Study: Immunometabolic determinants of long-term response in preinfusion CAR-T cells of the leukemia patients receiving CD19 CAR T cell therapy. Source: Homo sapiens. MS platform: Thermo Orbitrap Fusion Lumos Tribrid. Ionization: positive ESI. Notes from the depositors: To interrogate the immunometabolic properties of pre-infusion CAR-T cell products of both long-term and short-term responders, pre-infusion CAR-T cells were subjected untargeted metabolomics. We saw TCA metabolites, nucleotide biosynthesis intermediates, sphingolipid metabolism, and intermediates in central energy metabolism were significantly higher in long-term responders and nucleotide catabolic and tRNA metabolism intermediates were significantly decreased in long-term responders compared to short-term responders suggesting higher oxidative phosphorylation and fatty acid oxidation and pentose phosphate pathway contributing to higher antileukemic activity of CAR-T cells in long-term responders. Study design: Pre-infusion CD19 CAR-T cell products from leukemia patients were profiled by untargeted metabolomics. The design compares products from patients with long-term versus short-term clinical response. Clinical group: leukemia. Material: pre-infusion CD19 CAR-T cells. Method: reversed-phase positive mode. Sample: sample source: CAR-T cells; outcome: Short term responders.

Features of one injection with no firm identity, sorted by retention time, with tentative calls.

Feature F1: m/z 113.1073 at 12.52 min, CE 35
strong (>30%): 113.1072 [precursor]
medium (5-30%): 54.0337 [C3H4N+ loss of C3H9N] 56.0494 [C3H6N+ loss of C3H7N] 70.0286 70.0650 [C4H8N+ loss of C2H5N] 83.0602 [C4H7N2+ loss of C2H6] 85.0759 [C4H9N2+ loss of C2H4]
weak (<5%): 69.0446 [C3H5N2+ loss of C3H8] 71.0602 [C3H7N2+ loss of C3H6] 84.0806 [C5H10N+ loss of CH3N]
Assignment: [M+H]+ of C6H12N2; a weak lead is 1,4-Diazabicyclo[2.2.2]octane, C1CN2CCN1CC2 or something close to it. Estimated probability 0.55. The spectrum may be mixed.
Ranked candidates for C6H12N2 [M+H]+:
  18% 1,4-Diazabicyclo[2.2.2]octane, C1CN2CCN1CC2
  82% other

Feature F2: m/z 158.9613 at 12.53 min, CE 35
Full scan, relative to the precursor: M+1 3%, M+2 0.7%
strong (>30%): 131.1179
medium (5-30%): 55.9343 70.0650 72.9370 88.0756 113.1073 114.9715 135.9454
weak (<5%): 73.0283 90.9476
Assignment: Likely iron adduct ion: FeC3H5NO3+. Estimated probability 0.97.

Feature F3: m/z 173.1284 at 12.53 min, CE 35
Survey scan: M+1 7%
strong (>30%): 87.0440 [C4H7O2+ loss of C4H10N2] 113.1072 [C6H13N2+ loss of C2H4O2] 122.0192 173.1286 [precursor]
medium (5-30%): 72.9370 127.0866 [C6H11N2O+ loss of C2H6O] 130.0863 [C6H12NO2+ loss of C2H5N] 131.1179 [C6H15N2O+ loss of C2H2O] 150.0144 155.0816
Assignment: Likely formula C8H16N2O2 ([M+H]+, ion C8H17N2O2+). Estimated probability 0.82.
Ranked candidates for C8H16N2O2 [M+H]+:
  12% 2-piperazin-1-ylethyl acetate, CC(=O)OCCN1CCNCC1
  6% 1-[4-(2-hydroxyethyl)piperazin-1-yl]ethanone, CC(=O)N1CCN(CCO)CC1
  82% other

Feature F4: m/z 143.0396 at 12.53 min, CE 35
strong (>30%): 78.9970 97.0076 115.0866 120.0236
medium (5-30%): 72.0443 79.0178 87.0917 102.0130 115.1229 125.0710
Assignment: Low-mass fragments fit 72.0443 C3H6NO+. The spectrum may be mixed.

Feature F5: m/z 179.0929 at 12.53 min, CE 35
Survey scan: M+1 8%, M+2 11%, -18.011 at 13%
strong (>30%): 95.0602 [C5H7N2+ loss of C3H4N2O] 137.0821 [C6H9N4+ loss of C2H2O]
medium (5-30%): 68.0494 [C4H6N+] 69.0446 [C3H5N2+] 110.0711 [C5H8N3+ loss of C3H3NO] 114.9715 120.0557 [C6H6N3+ loss of C2H5NO] 179.0928 [precursor]
weak (<5%): 73.0283 114.9484
Assignment: Likely formula C8H10N4O ([M+H]+, ion C8H11N4O+). Estimated probability 0.88.

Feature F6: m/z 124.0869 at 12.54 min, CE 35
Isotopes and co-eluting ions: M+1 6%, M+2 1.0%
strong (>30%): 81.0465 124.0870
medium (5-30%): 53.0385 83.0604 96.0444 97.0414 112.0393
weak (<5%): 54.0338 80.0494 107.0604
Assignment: Likely formula C6H9N3 ([M+H]+, ion C6H10N3+).

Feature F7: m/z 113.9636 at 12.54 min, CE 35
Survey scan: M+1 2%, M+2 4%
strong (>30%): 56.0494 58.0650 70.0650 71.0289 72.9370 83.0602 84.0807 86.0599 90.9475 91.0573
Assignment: Likely iron adduct ion: FeC2H4NO+. A better scan would help confirm this. Estimated probability 0.93.

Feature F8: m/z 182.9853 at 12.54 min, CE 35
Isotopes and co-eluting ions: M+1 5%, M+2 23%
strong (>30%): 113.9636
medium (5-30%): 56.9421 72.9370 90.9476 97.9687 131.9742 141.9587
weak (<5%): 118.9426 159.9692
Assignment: Likely inorganic or metal-containing ion. Estimated probability 0.80.
